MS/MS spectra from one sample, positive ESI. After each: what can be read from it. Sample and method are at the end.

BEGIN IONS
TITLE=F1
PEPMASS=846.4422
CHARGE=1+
416.2147 5
415.2114 17 C24H31O6+
281.1377 5 C15H21O5+
147.0652 3
136.0837 3
135.0804 28 C9H11O+
129.0545 3
120.0888 9
119.0855 100 C9H11+
107.0855 5 C8H11+
END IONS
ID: Ion formula probably C48H64NO12+. This ion alone may not settle the call. RT 4.8 min.

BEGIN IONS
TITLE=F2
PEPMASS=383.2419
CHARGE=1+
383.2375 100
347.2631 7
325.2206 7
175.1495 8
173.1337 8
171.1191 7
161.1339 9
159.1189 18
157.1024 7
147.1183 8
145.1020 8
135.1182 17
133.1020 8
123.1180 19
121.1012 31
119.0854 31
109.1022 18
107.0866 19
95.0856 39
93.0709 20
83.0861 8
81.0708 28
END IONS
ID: By mass alone: 121.1012 C9H13+, 119.0854 C9H11+, 95.0856 C7H11+, 83.0861 C6H11+. No formula scored well. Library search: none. RT 4.8 min.

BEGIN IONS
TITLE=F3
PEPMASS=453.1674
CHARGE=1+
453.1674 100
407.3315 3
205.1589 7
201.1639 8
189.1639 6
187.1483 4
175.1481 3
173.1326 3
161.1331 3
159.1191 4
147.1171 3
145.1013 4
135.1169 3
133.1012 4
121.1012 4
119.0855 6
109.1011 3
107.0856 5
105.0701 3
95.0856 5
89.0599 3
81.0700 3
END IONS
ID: Formula candidates: C22H30O8P+ 0.53. If right, neutral C22H29O8P, [M+H]+. If C22H30O8P+: fragments: 205.1589 C14H21O+, 201.1639 C15H21+, 189.1639 C14H21+, 187.1483 C14H19+, 175.1481 C13H19+, 173.1326 C13H17+, 161.1331 C12H17+, 147.1171 C11H15+, 145.1013 C11H13+, 135.1169 C10H15+, 133.1012 C10H13+, 121.1012 C9H13+, 119.0855 C9H11+, 109.1011 C8H13+, 107.0856 C8H11+, 105.0701 C8H9+, 95.0856 C7H11+, 89.0599 C4H9O2+, 81.0700 C6H9+. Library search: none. RT 4.8 min.

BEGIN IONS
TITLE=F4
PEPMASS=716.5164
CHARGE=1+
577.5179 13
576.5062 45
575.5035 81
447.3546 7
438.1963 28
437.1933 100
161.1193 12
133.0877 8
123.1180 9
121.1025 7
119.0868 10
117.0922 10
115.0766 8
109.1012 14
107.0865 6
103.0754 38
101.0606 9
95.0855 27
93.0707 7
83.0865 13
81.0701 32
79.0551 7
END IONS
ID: By mass alone: 109.1012 C8H13+, 103.0754 C5H11O2+, 95.0855 C7H11+, 81.0701 C6H9+. No formula scored well. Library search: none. RT 4.8 min.

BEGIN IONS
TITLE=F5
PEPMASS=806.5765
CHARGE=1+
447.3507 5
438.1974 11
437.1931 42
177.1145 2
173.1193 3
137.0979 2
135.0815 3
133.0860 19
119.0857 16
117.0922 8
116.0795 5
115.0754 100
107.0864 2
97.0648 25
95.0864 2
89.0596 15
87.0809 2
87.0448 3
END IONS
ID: By mass alone: 133.0860 C6H13O3+, 119.0857 C9H11+, 115.0754 C6H11O2+, 97.0648 C6H9O+, 89.0596 C4H9O2+. Commonly read as 133.0860 (polyethylene glycol unit), 89.0596 (polyethylene glycol unit), though other structures fit. No formula scored well. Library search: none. RT 4.8 min.

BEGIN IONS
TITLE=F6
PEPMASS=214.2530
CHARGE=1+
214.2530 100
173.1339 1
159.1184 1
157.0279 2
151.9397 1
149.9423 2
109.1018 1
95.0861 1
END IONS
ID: The ion is C14H32N+. This scan alone may not settle the call. RT 4.8 min.

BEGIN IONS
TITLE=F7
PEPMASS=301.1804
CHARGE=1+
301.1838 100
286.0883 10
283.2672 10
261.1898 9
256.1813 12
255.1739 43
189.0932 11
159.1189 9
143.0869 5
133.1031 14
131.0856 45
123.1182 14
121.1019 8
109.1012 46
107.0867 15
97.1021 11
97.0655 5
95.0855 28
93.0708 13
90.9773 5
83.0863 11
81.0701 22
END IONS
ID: Mass differences fit CH2O2 to 255.1739. Formula candidates: C19H25O3+ 0.95. If C19H25O3+: fragments: 255.1739 C18H23O+, 131.0856 C10H11+, 121.1019 C9H13+, 109.1012 C8H13+, 97.1021 C7H13+, 97.0655 C6H9O+, 95.0855 C7H11+, 93.0708 C7H9+, 83.0863 C6H11+, 81.0701 C6H9+. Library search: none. RT 4.8 min.

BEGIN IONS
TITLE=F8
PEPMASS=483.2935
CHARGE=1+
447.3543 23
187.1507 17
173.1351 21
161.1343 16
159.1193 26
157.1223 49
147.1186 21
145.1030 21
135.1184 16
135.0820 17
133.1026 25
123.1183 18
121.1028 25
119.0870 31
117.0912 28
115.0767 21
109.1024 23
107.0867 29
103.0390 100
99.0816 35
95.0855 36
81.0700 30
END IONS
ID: By mass alone: 157.1223 C9H17O2+, 117.0912 C6H13O2+, 103.0390 C4H7O3+, 95.0855 C7H11+, 81.0700 C6H9+. No formula scored well. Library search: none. RT 4.8 min.

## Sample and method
Organism or sample type: Zea mays
Instrument: Q-Exactive
Preparation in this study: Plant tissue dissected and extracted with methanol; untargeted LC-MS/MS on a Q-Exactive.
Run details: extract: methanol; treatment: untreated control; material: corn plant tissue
Project: Corn-Bacillus Interaction V
Accession: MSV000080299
